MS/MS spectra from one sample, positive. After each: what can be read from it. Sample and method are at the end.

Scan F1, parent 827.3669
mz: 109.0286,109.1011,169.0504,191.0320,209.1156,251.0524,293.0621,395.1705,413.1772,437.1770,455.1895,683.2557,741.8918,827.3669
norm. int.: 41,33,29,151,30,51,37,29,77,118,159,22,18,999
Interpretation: Likely formula C38H60O18 ([M+Na]+, ion C38H60NaO18+). (p = 0.86). RT 6.6 min.
Assigned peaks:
m/z 109.0286 C6H5O2+
m/z 109.1011 C8H13+
m/z 169.0504 C8H9O4+
m/z 191.0320 C8H8NaO4+
m/z 209.1156 C10H18NaO3+
m/z 395.1705 C20H27O8+
m/z 413.1772 C27H25O4+
m/z 437.1770 C29H25O4+
m/z 455.1895 C20H32NaO10+
m/z 683.2557 C30H44NaO16+
m/z 827.3669 precursor

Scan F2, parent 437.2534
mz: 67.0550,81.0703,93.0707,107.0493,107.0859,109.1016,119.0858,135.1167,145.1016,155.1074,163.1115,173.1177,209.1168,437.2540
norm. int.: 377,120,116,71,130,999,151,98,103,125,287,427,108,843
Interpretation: Ion formula probably C24H37O7+. (p = 0.59). RT 6.6 min.
Assigned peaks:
m/z 67.0550 C5H7+
m/z 81.0703 C6H9+
m/z 93.0707 C7H9+
m/z 107.0493 C7H7O+
m/z 107.0859 C8H11+
m/z 109.1016 C8H13+
m/z 119.0858 C9H11+
m/z 135.1167 C10H15+
m/z 145.1016 C11H13+
m/z 155.1074 C9H15O2+
m/z 163.1115 C11H15O+
m/z 173.1177 C9H17O3+
m/z 437.2540 precursor

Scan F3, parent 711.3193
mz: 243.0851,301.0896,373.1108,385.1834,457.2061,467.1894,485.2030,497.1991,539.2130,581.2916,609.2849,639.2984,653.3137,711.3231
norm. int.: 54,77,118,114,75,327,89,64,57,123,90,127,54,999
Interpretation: A weak lead: MGDG 24:5;O5, C33H52O15, [M+Na]+. Another ion of the same compound would help confirm this. (p = 0.52). RT 6.6 min.
Assigned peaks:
m/z 243.0851 C9H16NaO6+
m/z 301.0896 C11H18NaO8+
m/z 373.1108 C14H22NaO10+
m/z 457.2061 C20H34NaO10+
m/z 467.1894 C21H32NaO10+
m/z 485.2030 C23H33O11+
m/z 711.3231 precursor

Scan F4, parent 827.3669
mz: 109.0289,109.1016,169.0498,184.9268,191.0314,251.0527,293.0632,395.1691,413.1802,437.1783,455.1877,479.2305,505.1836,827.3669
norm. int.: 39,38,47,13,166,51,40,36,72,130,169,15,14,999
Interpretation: Likely formula C38H60O18 ([M+Na]+, ion C38H60NaO18+). (p = 0.86). RT 6.6 min.
Assigned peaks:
m/z 109.0289 C6H5O2+
m/z 109.1016 C8H13+
m/z 169.0498 C8H9O4+
m/z 191.0314 C8H8NaO4+
m/z 251.0527 C10H12NaO6+
m/z 395.1691 C18H28NaO8+
m/z 413.1802 C18H30NaO9+
m/z 479.2305 C25H35O9+
m/z 827.3669 precursor

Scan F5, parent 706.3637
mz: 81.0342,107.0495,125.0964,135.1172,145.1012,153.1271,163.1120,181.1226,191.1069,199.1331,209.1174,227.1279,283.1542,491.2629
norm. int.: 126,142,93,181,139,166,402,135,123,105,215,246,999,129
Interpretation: A weak lead: MGDG 24:5;O5, C33H52O15, [M+NH4]+. (p = 0.54). RT 6.6 min.
Assigned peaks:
m/z 81.0342 C5H5O+
m/z 107.0495 C7H7O+
m/z 125.0964 C8H13O+
m/z 135.1172 C10H15+
m/z 145.1012 C11H13+
m/z 153.1271 C10H17O+
m/z 163.1120 C11H15O+
m/z 181.1226 C11H17O2+
m/z 191.1069 C12H15O2+
m/z 199.1331 C11H19O3+
m/z 209.1174 C12H17O3+
m/z 227.1279 C12H19O4+
m/z 283.1542 C15H23O5+

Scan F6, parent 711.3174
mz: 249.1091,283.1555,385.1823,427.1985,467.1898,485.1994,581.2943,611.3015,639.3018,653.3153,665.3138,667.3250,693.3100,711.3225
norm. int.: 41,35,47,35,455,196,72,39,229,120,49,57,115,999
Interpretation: Likely formula C33H52O15 ([M+Na]+, ion C33H52NaO15+). Another ion of the same compound would help confirm this. (p = 0.70). RT 6.6 min.
Assigned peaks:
m/z 283.1555 C15H23O5+
m/z 385.1823 C26H25O3+
m/z 427.1985 C21H31O9+
m/z 467.1898 C21H32NaO10+
m/z 581.2943 C28H46NaO11+
m/z 653.3153 C31H50NaO13+ (C2H2O2 lost)
m/z 693.3100 C33H50NaO14+ (H2O lost)
m/z 711.3225 precursor

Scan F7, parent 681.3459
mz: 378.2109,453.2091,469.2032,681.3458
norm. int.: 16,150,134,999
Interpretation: Ion formula C33H54NaO13+; adduct and structure open. Another ion of the same compound would help confirm this. RT 6.6 min.

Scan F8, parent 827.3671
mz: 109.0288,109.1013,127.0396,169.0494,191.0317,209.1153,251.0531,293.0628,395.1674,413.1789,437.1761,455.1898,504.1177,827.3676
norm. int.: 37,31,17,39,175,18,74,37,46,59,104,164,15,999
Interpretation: Likely formula C38H60O18 ([M+Na]+, ion C38H60NaO18+). (p = 0.86). RT 6.6 min.
Assigned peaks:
m/z 109.0288 C6H5O2+
m/z 109.1013 C8H13+
m/z 127.0396 C6H7O3+
m/z 169.0494 C8H9O4+
m/z 191.0317 C8H8NaO4+
m/z 209.1153 C10H18NaO3+
m/z 251.0531 C10H12NaO6+
m/z 413.1789 C18H30NaO9+
m/z 437.1761 C29H25O4+
m/z 455.1898 C20H32NaO10+
m/z 827.3676 precursor

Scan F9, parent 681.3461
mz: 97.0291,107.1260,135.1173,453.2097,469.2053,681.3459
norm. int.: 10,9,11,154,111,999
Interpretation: Small ions: 135.1173 C10H15+, 97.0291 C5H5O2+. Formula: undetermined. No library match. RT 6.6 min.

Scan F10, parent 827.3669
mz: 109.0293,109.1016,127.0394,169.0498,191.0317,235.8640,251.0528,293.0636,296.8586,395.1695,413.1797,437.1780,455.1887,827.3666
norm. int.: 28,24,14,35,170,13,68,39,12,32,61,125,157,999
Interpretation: Likely formula C38H60O18 ([M+Na]+, ion C38H60NaO18+). (p = 0.86). RT 6.6 min.
Assigned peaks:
m/z 109.0293 C6H5O2+
m/z 109.1016 C8H13+
m/z 127.0394 C6H7O3+
m/z 169.0498 C8H9O4+
m/z 191.0317 C8H8NaO4+
m/z 251.0528 C10H12NaO6+
m/z 293.0636 C12H14NaO7+
m/z 395.1695 C18H28NaO8+
m/z 413.1797 C18H30NaO9+
m/z 827.3666 precursor

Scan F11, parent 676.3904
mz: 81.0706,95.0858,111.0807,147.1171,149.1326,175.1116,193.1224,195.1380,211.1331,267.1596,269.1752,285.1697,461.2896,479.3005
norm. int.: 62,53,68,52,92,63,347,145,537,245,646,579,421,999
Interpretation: Likely formula C33H54O13 ([M+NH4]+, ion C33H58NO13+). (p = 0.99). RT 6.6 min.
Assigned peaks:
m/z 81.0706 C6H9+
m/z 95.0858 C7H11+
m/z 111.0807 C7H11O+
m/z 147.1171 C11H15+
m/z 149.1326 C11H17+
m/z 175.1116 C12H15O+
m/z 193.1224 C12H17O2+
m/z 195.1380 C12H19O2+
m/z 211.1331 C12H19O3+
m/z 267.1596 C15H23O4+
m/z 269.1752 C15H25O4+
m/z 285.1697 C15H25O5+

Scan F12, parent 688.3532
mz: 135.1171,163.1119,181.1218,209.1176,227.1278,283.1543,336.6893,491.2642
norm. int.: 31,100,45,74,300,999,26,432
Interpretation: Ion formula probably C33H54NO14+. Another ion of the same compound would help confirm this. (p = 0.74). RT 6.7 min.
Assigned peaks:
m/z 163.1119 C11H15O+
m/z 209.1176 C12H17O3+
m/z 227.1278 C12H19O4+
m/z 283.1543 C15H23O5+

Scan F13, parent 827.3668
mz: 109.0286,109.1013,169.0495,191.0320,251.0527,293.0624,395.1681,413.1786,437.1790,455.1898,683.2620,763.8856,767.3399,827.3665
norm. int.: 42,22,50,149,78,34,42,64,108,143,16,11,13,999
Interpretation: Likely formula C38H60O18 ([M+Na]+, ion C38H60NaO18+). (p = 0.87). RT 6.7 min.
Assigned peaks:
m/z 109.0286 C6H5O2+
m/z 109.1013 C8H13+
m/z 169.0495 C8H9O4+
m/z 191.0320 C8H8NaO4+
m/z 251.0527 C10H12NaO6+
m/z 395.1681 C18H28NaO8+
m/z 413.1786 C18H30NaO9+
m/z 437.1790 C20H30NaO9+
m/z 455.1898 C20H32NaO10+
m/z 827.3665 precursor

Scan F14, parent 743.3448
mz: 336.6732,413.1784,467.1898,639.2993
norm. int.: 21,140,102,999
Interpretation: Ion formula probably C34H56NaO16+. (p = 0.54). RT 6.7 min.
Assigned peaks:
m/z 467.1898 C21H32NaO10+
m/z 639.2993 C30H48NaO13+

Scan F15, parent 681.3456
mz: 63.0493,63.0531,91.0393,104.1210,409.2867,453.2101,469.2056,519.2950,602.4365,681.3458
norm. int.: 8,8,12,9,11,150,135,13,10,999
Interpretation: Ion formula probably C33H54NaO13+. (p = 0.66). RT 6.7 min.
Assigned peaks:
m/z 91.0393 C3H7O3+
m/z 453.2101 C21H34NaO9+
m/z 469.2056 C21H34NaO10+
m/z 519.2950 C27H44NaO8+
m/z 681.3458 precursor

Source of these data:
Organism: Cercis canadensis
Mass spectrometer: Orbitrap Fusion
Sample: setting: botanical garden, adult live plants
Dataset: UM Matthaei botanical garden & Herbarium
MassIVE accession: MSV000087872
